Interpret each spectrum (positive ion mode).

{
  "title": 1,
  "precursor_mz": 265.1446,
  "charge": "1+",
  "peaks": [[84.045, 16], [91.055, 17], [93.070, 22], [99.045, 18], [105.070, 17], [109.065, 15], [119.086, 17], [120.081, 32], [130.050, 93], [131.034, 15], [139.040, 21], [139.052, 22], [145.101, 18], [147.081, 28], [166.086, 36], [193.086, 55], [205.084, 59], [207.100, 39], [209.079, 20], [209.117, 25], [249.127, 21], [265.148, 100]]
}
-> By mass alone: 145.101 C11H13+, 120.081 C8H10N+, 119.086 C9H11+, 109.065 C7H9O+, 105.070 C8H9+, 99.045 C5H7O2+, 93.070 C7H9+, 91.055 C7H7+, 84.045 C4H6NO+. Possible markers: 120.081 (phenylalanine immonium), 91.055 (benzyl or tropylium), 84.045 (glutamate or glutamine fragment). Elutes at 1.7 min.

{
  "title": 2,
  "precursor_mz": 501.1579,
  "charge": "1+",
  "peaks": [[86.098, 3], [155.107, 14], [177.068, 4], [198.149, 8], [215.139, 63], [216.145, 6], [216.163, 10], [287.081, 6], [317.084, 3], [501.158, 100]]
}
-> Composition C20H30NaO13+; not identified further. A better scan would help confirm this. Elutes at 2.0 min.

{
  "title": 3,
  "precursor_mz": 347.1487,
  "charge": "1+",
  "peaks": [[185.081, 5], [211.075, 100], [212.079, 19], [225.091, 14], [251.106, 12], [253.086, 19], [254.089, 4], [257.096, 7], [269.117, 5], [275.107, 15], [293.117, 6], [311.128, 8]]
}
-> [M+H]+ of C19H22O6; a weak lead is Oc1ccc2cc1-c1cc(ccc1O)CC(O)C(O)CC(O)C(O)C2 or something close to it. Estimated probability 0.51. Elutes at 2.0 min.
Structure candidates for C19H22O6 [M+H]+, most likely first: Oc1ccc2cc1-c1cc(ccc1O)CC(O)C(O)CC(O)C(O)C2, p=0.35; Oc1ccc2cc1-c1cc(ccc1O)CC(O)C(O)C(O)CC(O)C2, p=0.11; other, p=0.54
Peak formulas, by exact mass: 311.128 C19H19O4+ (loss of 2 H2O); 293.117 C19H17O3+ (loss of 3 H2O); 275.107 C19H15O2+ (loss of H8O4); 269.117 C17H17O3+ (loss of C2H6O3); 257.096 C19H13O+ (loss of H10O5); 253.086 C16H13O3+ (loss of C3H10O3); 251.106 C17H15O2+ (loss of C2H8O4); 225.091 C15H13O2+; 211.075 C14H11O2+; 185.081 C9H13O4+

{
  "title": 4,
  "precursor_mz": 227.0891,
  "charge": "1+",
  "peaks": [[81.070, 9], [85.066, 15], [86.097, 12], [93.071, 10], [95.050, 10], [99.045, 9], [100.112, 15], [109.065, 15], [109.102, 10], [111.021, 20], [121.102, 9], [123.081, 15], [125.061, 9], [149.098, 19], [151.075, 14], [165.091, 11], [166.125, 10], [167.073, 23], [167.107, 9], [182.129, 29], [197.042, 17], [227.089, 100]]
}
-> By mass alone: 99.045 C5H7O2+, 81.070 C6H9+. Elutes at 1.5 min.

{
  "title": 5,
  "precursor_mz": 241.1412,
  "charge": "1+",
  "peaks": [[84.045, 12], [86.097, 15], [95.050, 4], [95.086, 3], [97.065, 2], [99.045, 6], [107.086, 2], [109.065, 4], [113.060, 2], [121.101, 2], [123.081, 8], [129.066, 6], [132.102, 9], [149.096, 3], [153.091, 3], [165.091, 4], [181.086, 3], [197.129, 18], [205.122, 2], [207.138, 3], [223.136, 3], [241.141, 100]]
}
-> By mass alone: 132.102 C6H14NO2+, 86.097 C5H12N+. Possible markers: 86.097 (leucine or isoleucine immonium). Elutes at 1.9 min.

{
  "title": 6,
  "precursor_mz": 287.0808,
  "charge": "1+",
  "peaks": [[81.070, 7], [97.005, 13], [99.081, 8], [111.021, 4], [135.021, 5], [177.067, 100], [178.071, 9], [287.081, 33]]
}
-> Likely CCC1(COP(C)(=O)OC)COP(C)(=O)OC1 (C9H20O6P2, [M+H]+). Likely class: Organooxygen compounds. Estimated probability 0.78. Elutes at 2.0 min.
Structure candidates for C9H20O6P2 [M+H]+, most likely first: CCC1(COP(C)(=O)OC)COP(C)(=O)OC1, p=0.78; other, p=0.22
Peak formulas, by exact mass: 287.081 C9H21O6P2+ precursor; 177.067 C7H14O3P+; 135.021 C4H8O3P+; 111.021 C2H8O3P+; 99.081 C6H11O+; 97.005 CH6O3P+; 81.070 C6H9+

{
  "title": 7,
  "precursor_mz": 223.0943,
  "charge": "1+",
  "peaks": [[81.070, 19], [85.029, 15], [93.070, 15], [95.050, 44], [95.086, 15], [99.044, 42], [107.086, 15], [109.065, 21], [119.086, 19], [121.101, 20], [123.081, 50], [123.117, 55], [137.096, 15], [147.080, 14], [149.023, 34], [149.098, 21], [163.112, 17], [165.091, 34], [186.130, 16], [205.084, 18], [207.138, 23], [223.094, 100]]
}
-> C10H16NaO4+; most likely C10H16O4 as [M+Na]+. No structure assigned. A better scan would help confirm this. Estimated probability 0.82. Elutes at 1.9 min.
Peak formulas, by exact mass: 223.094 C10H16NaO4+ precursor; 205.084 C10H14NaO3+ (loss of H2O); 165.091 C10H13O2+ (loss of H3NaO2); 147.080 C10H11O+ (loss of H5NaO3); 137.096 C9H13O+ (loss of CH3NaO3); 121.101 C9H13+; 119.086 C9H11+; 109.065 C7H9O+; 107.086 C8H11+; 99.044 C5H7O2+; 95.086 C7H11+; 95.050 C6H7O+; 93.070 C7H9+; 85.029 C4H5O2+; 81.070 C6H9+

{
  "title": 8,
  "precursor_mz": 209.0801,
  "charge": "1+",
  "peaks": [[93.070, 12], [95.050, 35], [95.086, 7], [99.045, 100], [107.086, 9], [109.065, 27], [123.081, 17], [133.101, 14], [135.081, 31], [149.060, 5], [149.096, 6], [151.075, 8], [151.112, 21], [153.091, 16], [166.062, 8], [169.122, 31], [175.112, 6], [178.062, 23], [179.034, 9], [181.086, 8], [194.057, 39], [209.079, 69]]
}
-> Mass differences fit C2H2O3 to 135.081. By mass alone: 135.081 C9H11O+, 133.101 C10H13+, 109.065 C7H9O+, 107.086 C8H11+, 99.045 C5H7O2+, 95.086 C7H11+, 95.050 C6H7O+, 93.070 C7H9+. Tentative formulas, best first: C11H13O4+ (score 0.37, explains 85%). Elutes at 1.9 min.

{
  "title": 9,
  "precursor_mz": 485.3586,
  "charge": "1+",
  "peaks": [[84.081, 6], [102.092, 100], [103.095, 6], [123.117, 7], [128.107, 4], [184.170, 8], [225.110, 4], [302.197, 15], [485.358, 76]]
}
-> Likely CC1(C)CC(OC(=O)CCC(=O)OC2CC(C)(C)N(CCO)C(C)(C)C2)CC(C)(C)N1CCO (C26H48N2O6, [M+H]+). Likely class: Piperidines. Estimated probability 0.72. Elutes at 1.5 min.
Structure candidates for C26H48N2O6 [M+H]+, most likely first: CC1(C)CC(OC(=O)CCC(=O)OC2CC(C)(C)N(CCO)C(C)(C)C2)CC(C)(C)N1CCO, p=0.72; CCON1C(C)(C)CC(OC(=O)CCC(=O)OC2CC(C)(C)N(OCC)C(C)(C)C2)CC1(C)C, p=0.04; other, p=0.24
Peak formulas, by exact mass: 485.358 C26H49N2O6+ precursor; 302.197 C15H28NO5+; 184.170 C11H22NO+; 128.107 C7H14NO+; 123.117 C9H15+; 102.092 C5H12NO+; 84.081 C5H10N+ tetrahydropyridinium (piperidine type)

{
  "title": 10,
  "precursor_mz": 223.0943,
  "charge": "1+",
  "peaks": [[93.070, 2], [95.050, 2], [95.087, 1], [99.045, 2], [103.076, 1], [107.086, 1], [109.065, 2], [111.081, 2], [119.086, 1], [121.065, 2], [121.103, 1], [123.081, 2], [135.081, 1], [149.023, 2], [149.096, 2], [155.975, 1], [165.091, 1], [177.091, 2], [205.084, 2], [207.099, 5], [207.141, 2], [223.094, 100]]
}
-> Mass differences fit H2O to 205.084. By mass alone: 111.081 C7H11O+, 109.065 C7H9O+, 107.086 C8H11+, 103.076 C5H11O2+, 99.045 C5H7O2+, 95.050 C6H7O+, 93.070 C7H9+. Elutes at 1.5 min.

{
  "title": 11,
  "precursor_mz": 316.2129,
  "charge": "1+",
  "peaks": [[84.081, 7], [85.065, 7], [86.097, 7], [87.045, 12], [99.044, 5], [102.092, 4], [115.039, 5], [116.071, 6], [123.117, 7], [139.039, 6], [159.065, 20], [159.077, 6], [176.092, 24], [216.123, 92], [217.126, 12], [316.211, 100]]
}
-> Tentatively COC(=O)CCC(=O)OCCN1C(C)(C)CC(O)CC1(C)C (C16H29NO5, [M+H]+). Estimated probability 0.61. Elutes at 1.5 min.
Structure candidates for C16H29NO5 [M+H]+, most likely first: COC(=O)CCC(=O)OCCN1C(C)(C)CC(O)CC1(C)C, p=0.61; C=C(CC(=O)OC)OOCCN1C(C)(C)CC(O)CC1(C)C, p=0.06; COC(=O)CCC(=O)OCCN1C(C)(C)CCC(O)C1(C)C, p=0.03; other, p=0.30
Peak formulas, by exact mass: 316.211 C16H30NO5+ precursor; 216.123 C10H18NO4+; 176.092 C7H14NO4+; 159.065 C7H11O4+; 139.039 C7H7O3+; 123.117 C9H15+; 116.071 C5H10NO2+; 115.039 C5H7O3+; 102.092 C5H12NO+; 99.044 C5H7O2+; 87.045 C4H7O2+; 86.097 C5H12N+; 85.065 C5H9O+; 84.081 C5H10N+

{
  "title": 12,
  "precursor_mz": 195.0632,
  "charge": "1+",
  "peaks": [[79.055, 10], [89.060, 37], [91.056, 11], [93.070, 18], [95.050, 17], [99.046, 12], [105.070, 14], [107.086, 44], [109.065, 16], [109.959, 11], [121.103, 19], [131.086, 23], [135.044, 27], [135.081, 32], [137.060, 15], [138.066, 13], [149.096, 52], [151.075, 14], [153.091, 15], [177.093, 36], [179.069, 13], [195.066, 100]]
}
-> By mass alone: 138.066 C6H8N3O+, 109.065 C7H9O+, 95.050 C6H7O+, 93.070 C7H9+, 89.060 C4H9O2+, 79.055 C6H7+. Possible markers: 89.060 (polyethylene glycol unit). Elutes at 1.5 min.

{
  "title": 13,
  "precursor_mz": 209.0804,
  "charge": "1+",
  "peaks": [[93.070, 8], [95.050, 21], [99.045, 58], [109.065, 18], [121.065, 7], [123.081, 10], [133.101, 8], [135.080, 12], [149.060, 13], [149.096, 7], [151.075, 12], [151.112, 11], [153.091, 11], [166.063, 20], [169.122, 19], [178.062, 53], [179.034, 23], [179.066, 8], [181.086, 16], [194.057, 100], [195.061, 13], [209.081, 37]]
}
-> C11H13O4+; most likely C11H12O4 as [M+H]+. No structure assigned. Estimated probability 0.82. Elutes at 1.8 min.
Structure candidates for C11H12O4 [M+H]+, most likely first: 4,6,7-trimethoxy-1-benzofuran, COc1cc(OC)c2ccoc2c1OC, p=0.21; 4,5,7-trimethoxy-2-benzofuran, COc1cc(OC)c2cocc2c1OC, p=0.04; 4,5,6-trimethoxy-1-benzofuran, COc1cc2occc2c(OC)c1OC, p=0.04; other, p=0.71
Peak formulas, by exact mass: 209.081 C11H13O4+ precursor; 194.057 C10H10O4+•; 181.086 C10H13O3+ (loss of CO); 179.034 C9H7O4+ (loss of C2H6); 178.062 C10H10O3+•; 166.063 C9H10O3+•; 153.091 C9H13O2+ (loss of C2O2); 151.075 C9H11O2+ (loss of C2H2O2); 149.060 C9H9O2+ (loss of C2H4O2); 135.080 C9H11O+ (loss of C2H2O3); 121.065 C8H9O+ (loss of C3H4O3); 109.065 C7H9O+; 99.045 C5H7O2+; 95.050 C6H7O+; 93.070 C7H9+

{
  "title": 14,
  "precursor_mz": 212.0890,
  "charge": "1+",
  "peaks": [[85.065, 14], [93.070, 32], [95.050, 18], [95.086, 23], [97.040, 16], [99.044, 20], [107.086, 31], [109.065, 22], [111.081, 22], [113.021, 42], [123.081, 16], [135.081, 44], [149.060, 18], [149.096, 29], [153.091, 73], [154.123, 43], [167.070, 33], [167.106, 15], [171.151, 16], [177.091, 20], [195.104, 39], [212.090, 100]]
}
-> Tentative composition C8H15NNaO4+. Elutes at 1.6 min.

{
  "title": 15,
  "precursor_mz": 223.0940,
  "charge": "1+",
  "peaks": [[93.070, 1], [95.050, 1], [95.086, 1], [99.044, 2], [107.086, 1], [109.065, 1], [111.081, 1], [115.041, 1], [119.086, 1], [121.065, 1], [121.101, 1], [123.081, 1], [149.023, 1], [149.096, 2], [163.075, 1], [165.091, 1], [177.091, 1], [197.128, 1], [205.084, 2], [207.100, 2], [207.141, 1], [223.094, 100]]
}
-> C10H16NaO4+; most likely C10H16O4 as [M+Na]+. No structure assigned. Estimated probability 0.91. Elutes at 1.6 min.
Peak formulas, by exact mass: 223.094 C10H16NaO4+ precursor; 205.084 C10H14NaO3+ (loss of H2O); 165.091 C10H13O2+ (loss of H3NaO2); 163.075 C10H11O2+ (loss of H5NaO2); 149.096 C10H13O+ (loss of H3NaO3); 121.101 C9H13+; 121.065 C8H9O+; 119.086 C9H11+; 111.081 C7H11O+; 109.065 C7H9O+; 107.086 C8H11+; 99.044 C5H7O2+; 95.086 C7H11+; 95.050 C6H7O+; 93.070 C7H9+

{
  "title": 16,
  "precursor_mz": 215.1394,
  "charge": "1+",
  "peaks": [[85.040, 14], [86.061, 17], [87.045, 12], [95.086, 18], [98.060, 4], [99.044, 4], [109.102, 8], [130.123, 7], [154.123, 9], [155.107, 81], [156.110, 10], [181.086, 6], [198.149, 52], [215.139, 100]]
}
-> [M+H]+ of C10H18N2O3; a weak lead is Dethiobiotin, CC1NC(=O)NC1CCCCCC(=O)O or something close to it. Estimated probability 0.54. Elutes at 2.0 min.
Structure candidates for C10H18N2O3 [M+H]+, most likely first: Dethiobiotin, CC1NC(=O)NC1CCCCCC(=O)O, p=0.31; other, p=0.69
Peak formulas, by exact mass: 215.139 C10H19N2O3+ precursor; 155.107 C9H15O2+ (loss of CH4N2O); 154.123 C9H16NO+ (loss of CH3NO2); 130.123 C7H16NO+ (loss of C3H3NO2); 109.102 C8H13+; 99.044 C5H7O2+; 98.060 C5H8NO+; 95.086 C7H11+; 87.045 C4H7O2+; 86.061 C4H8NO+; 85.040 C3H5N2O+

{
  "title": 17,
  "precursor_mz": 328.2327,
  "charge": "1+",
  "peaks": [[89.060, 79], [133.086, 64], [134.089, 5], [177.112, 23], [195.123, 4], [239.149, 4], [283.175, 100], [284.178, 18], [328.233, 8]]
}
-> Tentatively CCOCCOCCOCCOCCOCCOCCO (C14H30O7, [M+NH4]+). Likely class: Organooxygen compounds. Estimated probability 0.62. Elutes at 1.6 min.
Structure candidates for C14H30O7 [M+NH4]+, most likely first: CCOCCOCCOCCOCCOCCOCCO, p=0.62; other, p=0.38
Peak formulas, by exact mass: 328.233 C14H34NO7+ precursor; 283.175 C12H27O7+ (loss of C2H7N); 239.149 C10H23O6+ (loss of C4H11NO); 195.123 C8H19O5+; 177.112 C8H17O4+; 133.086 C6H13O3+; 89.060 C4H9O2+

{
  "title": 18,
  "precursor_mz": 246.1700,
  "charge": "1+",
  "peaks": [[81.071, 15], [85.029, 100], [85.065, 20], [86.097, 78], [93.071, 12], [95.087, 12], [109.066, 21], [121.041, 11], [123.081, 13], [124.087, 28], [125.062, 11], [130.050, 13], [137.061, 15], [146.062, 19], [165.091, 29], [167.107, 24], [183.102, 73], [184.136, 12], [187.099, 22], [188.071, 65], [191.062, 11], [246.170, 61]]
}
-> Tentative composition C12H24NO4+. Estimated probability 0.90. Elutes at 1.5 min.
Peak formulas, by exact mass: 246.170 C12H24NO4+ precursor; 183.102 C10H15O3+ (loss of C2H9NO); 167.107 C10H15O2+ (loss of C2H9NO2); 165.091 C10H13O2+ (loss of C2H11NO2); 130.050 C5H8NO3+; 86.097 C5H12N+; 85.065 C5H9O+; 85.029 C4H5O2+; 81.071 C6H9+

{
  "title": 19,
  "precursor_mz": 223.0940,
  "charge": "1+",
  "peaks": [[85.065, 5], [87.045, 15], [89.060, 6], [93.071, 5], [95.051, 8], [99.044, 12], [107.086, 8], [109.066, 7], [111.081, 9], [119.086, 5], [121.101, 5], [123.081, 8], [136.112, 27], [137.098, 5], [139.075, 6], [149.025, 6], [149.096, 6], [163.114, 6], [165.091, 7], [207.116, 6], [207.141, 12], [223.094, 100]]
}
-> Tentative composition C10H16NaO4+. Estimated probability 0.58. Elutes at 1.8 min.
Peak formulas, by exact mass: 223.094 C10H16NaO4+ precursor; 165.091 C10H13O2+ (loss of H3NaO2); 149.096 C10H13O+ (loss of H3NaO3); 139.075 C8H11O2+ (loss of C2H5NaO2); 121.101 C9H13+; 119.086 C9H11+; 111.081 C7H11O+; 107.086 C8H11+; 99.044 C5H7O2+; 89.060 C4H9O2+; 87.045 C4H7O2+; 85.065 C5H9O+

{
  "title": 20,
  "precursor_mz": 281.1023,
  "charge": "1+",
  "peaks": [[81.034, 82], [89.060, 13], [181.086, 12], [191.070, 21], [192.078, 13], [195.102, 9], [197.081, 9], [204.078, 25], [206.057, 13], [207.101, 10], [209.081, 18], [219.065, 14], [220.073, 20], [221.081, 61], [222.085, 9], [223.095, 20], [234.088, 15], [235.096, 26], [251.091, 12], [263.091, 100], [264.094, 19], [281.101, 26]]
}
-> Composition C14H17O6+; not identified further. Estimated probability 0.99. Elutes at 1.8 min.
Peak formulas, by exact mass: 281.101 C14H17O6+ precursor; 235.096 C13H15O4+ (loss of CH2O2); 234.088 C13H14O4+•; 221.081 C12H13O4+ (loss of C2H4O2); 220.073 C12H12O4+•; 219.065 C12H11O4+ (loss of C2H6O2); 209.081 C11H13O4+ (loss of C3H4O2); 207.101 C12H15O3+ (loss of C2H2O3); 206.057 C11H10O4+•; 204.078 C12H12O3+•; 197.081 C10H13O4+ (loss of C4H4O2); 195.102 C11H15O3+ (loss of C3H2O3); 192.078 C11H12O3+•; 191.070 C11H11O3+ (loss of C3H6O3); 181.086 C10H13O3+; 89.060 C4H9O2+; 81.034 C5H5O+

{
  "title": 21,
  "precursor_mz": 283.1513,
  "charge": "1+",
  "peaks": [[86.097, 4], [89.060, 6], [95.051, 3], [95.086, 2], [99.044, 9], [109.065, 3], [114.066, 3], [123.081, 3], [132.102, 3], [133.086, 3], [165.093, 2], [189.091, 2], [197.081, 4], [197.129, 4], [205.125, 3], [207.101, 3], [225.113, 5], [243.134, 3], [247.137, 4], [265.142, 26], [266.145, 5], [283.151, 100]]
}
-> Mass differences fit H2O to 265.142. By mass alone: 133.086 C6H13O3+, 132.102 C6H14NO2+, 114.066 C4H8N3O+, 99.044 C5H7O2+, 95.086 C7H11+, 89.060 C4H9O2+, 86.097 C5H12N+. Possible markers: 89.060 (polyethylene glycol unit). Tentative formulas, best first: C11H19N6O3+ (score 0.27, explains 64%). Elutes at 2.0 min.

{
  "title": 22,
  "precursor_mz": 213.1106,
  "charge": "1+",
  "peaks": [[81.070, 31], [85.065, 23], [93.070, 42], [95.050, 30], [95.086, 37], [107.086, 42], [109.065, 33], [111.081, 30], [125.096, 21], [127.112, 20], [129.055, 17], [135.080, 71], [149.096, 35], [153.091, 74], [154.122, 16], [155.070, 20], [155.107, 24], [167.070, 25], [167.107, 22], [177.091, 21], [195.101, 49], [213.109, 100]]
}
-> Tentative composition C9H18NaO4+. This spectrum alone may not be enough to confirm it. Estimated probability 0.54. Elutes at 1.7 min.
Peak formulas, by exact mass: 213.109 C9H18NaO4+ precursor; 155.107 C9H15O2+ (loss of H3NaO2); 153.091 C9H13O2+ (loss of H5NaO2); 135.080 C9H11O+ (loss of H7NaO3); 129.055 C6H9O3+ (loss of C3H9NaO); 127.112 C8H15O+ (loss of CH3NaO3); 111.081 C7H11O+; 109.065 C7H9O+; 107.086 C8H11+; 95.086 C7H11+; 95.050 C6H7O+; 93.070 C7H9+; 85.065 C5H9O+; 81.070 C6H9+

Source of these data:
Listed for the study as a whole: Homo sapiens, environmental samples
Instrument: Orbitrap (Q-Exactive)
Study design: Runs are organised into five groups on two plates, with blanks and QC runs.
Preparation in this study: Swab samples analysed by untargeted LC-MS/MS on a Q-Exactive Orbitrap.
This injection: material: swab
Accession: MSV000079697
